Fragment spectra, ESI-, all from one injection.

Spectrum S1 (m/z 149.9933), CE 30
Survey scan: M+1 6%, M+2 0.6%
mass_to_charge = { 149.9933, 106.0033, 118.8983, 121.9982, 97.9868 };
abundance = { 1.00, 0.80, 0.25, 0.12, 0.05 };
Ion C5N3O3-, likely [M-H]- of C5HN3O3; structure open. (p = 0.86). RT = 738 s.
Fragment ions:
- 106.0033: C4N3O- (loss of CO2)
- 121.9982: C4N3O2- (loss of CO)
- 149.9933: precursor
Possible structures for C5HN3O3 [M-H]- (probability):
- [1,3]oxazolo[5,4-d]pyrimidine-2,5-dione, O=C1N=CC2=NC(=O)OC2=N1 6%
- [1,2]oxazolo[3,4-d]pyridazine-3,7-dione, O=C1N=NC=C2C(=O)ON=C12 5%
- something else 89%

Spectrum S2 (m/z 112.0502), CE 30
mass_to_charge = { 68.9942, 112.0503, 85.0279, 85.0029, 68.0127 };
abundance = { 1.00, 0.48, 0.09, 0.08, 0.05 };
Ion formula probably C4H6N3O-. The spectrum may be mixed. RT = 738 s

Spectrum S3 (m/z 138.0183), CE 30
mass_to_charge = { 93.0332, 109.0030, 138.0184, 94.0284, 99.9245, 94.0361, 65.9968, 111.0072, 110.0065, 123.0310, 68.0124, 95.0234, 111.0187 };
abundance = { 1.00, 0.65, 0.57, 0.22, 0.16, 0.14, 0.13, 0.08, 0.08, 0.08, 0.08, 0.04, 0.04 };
Ion C6H4NO3-, likely [M-H]- of C6H5NO3; structure open. The spectrum may be mixed. RT = 738 s

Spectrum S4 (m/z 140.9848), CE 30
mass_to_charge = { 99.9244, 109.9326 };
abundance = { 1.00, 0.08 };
Likely inorganic or metal-containing ion. (p = 0.80) The spectrum may be mixed. RT = 738 s

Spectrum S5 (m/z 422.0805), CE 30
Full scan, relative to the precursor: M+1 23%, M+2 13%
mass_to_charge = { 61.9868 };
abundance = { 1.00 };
Likely inorganic or metal-containing ion. This scan alone may not settle the call. (p = 0.78). RT = 739 s

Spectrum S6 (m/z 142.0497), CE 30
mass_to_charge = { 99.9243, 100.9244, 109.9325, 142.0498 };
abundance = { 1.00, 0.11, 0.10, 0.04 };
Likely inorganic or metal-containing ion. (p = 0.80) The spectrum may be mixed. RT = 739 s

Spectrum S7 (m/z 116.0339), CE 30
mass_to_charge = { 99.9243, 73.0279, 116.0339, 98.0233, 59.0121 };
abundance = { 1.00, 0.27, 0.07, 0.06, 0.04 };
Ion C4H6NO3-, likely [M-H]- of C4H7NO3; structure open. The spectrum may be mixed. RT = 739 s

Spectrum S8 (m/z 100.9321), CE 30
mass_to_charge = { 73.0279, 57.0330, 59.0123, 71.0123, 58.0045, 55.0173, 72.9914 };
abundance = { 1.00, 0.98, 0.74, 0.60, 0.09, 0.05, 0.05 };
Unassigned. The spectrum may be mixed. RT = 739 s

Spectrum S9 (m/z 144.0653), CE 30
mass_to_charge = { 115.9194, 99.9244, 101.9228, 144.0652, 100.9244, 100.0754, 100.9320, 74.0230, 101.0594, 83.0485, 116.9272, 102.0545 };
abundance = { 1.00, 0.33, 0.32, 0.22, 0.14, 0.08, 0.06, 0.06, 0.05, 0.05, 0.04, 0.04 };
Ion C6H10NO3-, likely [M-H]- of C6H11NO3; structure open. Some main peaks are unassigned, so the spectrum may be mixed. The spectrum may be mixed. RT = 740 s

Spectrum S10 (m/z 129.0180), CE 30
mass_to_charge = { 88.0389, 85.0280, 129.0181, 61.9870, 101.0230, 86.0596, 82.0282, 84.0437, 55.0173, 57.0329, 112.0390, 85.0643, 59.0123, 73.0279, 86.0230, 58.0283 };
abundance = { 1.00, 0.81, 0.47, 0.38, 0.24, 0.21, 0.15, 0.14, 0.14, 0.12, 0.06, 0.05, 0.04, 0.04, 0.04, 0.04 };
Ion formula probably C5H5O4-. May be an in-source fragment. The spectrum may be mixed. RT = 740 s

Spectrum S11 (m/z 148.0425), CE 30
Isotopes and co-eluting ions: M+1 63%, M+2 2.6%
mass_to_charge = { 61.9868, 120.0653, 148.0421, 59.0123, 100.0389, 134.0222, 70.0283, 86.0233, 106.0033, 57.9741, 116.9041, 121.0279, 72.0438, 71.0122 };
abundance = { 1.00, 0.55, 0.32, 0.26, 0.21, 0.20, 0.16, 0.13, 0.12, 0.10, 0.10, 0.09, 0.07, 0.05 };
Mass differences fit CH4S to 100.0389. By mass alone: 86.0233 C3H4NO2-, 72.0438 C3H6NO-, 70.0283 C3H4NO-, 59.0123 C2H3O2-. RT = 740 s

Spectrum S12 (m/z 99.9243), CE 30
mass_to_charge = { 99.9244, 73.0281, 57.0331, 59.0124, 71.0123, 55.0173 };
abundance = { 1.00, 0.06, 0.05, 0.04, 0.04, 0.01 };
Unassigned. RT = 740 s

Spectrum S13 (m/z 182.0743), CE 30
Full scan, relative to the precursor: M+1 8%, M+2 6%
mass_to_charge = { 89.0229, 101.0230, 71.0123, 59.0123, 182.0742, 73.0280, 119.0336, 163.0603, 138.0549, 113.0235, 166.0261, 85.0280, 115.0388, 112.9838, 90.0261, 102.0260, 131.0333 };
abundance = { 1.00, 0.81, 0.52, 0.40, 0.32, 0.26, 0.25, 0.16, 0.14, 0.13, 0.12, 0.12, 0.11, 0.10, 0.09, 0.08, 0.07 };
[M-H]- of C6H14O6; probably Mannitol, OCC(O)C(O)C(O)C(O)CO or a near isomer. The selected precursor is its M+1 isotope peak. (p = 0.85). RT = 741 s

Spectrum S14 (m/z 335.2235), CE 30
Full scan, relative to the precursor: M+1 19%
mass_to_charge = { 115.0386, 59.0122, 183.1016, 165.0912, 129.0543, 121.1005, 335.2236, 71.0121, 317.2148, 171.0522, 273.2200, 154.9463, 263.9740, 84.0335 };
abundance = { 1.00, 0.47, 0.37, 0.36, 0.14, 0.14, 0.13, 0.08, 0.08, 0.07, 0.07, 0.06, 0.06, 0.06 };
Ranked ion formulas (unconfirmed): C20H31O4- (score 0.78, explains 77%); C17H35O4S- (score 0.13, explains 77%). If right, neutral C20H32O4, [M-H]-. Assuming C20H31O4-: fragment formulas: 273.2200 C19H29O-, 183.1016 C10H15O3-, 165.0912 C10H13O2-, 129.0543 C6H9O3-, 121.1005 C9H13-, 115.0386 C5H7O3-, 71.0121 C3H3O2-, 59.0122 C2H3O2-. RT = 741 s

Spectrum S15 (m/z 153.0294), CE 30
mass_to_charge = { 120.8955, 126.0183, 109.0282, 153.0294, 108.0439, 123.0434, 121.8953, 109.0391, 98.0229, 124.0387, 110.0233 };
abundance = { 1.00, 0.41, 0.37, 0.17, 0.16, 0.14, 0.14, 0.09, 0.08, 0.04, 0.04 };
Mass differences fit HCN to 126.0183. By mass alone: 126.0183 C5H4NO3-. The spectrum may be mixed. RT = 741 s

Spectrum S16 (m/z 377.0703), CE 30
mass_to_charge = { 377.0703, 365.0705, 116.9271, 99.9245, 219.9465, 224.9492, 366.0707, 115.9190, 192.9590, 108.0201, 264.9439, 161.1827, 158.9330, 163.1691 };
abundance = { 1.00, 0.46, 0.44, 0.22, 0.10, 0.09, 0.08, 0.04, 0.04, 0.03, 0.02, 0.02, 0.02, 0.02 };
Likely inorganic or metal-containing ion. (p = 0.80) The spectrum may be mixed. RT = 741 s

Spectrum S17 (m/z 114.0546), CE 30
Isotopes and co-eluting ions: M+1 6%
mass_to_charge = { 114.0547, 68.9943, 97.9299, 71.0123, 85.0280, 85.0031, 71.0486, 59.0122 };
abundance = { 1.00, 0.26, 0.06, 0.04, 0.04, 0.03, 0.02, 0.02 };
Composition C5H8NO2-; not identified further. RT = 742 s

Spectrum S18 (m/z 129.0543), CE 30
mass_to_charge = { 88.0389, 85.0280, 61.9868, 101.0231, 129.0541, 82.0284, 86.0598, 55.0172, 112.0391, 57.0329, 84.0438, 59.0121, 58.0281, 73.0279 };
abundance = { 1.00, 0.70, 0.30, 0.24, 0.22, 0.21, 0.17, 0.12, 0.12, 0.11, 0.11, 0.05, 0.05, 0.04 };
Ion formula probably C6H9O3-. May be an in-source fragment. The spectrum may be mixed. RT = 743 s

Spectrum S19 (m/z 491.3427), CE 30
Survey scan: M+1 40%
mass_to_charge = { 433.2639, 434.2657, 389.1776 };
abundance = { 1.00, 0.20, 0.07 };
Ranked ion formulas (unconfirmed): C35H43N2- (score 0.14, explains 66%). RT = 743 s

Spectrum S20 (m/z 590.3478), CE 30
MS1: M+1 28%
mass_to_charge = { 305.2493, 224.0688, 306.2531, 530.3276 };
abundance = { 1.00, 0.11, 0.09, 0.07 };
Composition C29H53NO9P-; not identified further. RT = 743 s

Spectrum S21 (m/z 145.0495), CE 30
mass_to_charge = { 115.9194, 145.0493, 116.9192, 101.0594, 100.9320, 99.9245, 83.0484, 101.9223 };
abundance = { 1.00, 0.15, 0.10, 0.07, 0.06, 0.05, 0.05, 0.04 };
Ion formula probably C6H9O4-. Some main peaks are unassigned, so the spectrum may be mixed. The spectrum may be mixed. RT = 743 s

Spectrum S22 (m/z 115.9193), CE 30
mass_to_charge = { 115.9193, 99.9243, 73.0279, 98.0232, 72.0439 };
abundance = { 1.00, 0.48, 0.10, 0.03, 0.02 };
Likely inorganic or metal-containing ion. (p = 0.80). RT = 744 s

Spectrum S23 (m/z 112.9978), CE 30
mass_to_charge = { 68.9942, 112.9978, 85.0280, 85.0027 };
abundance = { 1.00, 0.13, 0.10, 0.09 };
Ion C3HN2O3-, likely [M-H]- of C3H2N2O3; structure open. Some main peaks are unassigned, so the spectrum may be mixed. The spectrum may be mixed. RT = 744 s

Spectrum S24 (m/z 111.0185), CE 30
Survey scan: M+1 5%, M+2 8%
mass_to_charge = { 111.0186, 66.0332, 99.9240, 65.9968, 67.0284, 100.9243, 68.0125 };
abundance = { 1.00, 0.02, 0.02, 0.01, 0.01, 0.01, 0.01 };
Ion C4H3N2O2-, likely [M-H]- of C4H4N2O2; structure open. RT = 744 s

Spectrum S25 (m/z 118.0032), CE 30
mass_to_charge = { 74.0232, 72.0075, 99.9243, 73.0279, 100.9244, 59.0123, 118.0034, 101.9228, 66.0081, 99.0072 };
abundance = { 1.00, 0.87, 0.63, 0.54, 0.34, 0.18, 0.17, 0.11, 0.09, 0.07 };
Unassigned. The spectrum may be mixed. RT = 744 s

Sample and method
Source: Mus musculus
Mass spectrometer: Thermo Q Exactive Orbitrap
Preparation in this study: 20 mg kidney homogenized in cold methanol with 2-chlorophenylalanine, filtered; HSS T3 reversed-phase UPLC, Q Exactive Orbitrap, positive and negative modes.
Method: negative mode
Material: kidney
Strain: C57BL/6
Time: day 21 after surgery
Treatment: unilateral ischemia-reperfusion (UIR)
Data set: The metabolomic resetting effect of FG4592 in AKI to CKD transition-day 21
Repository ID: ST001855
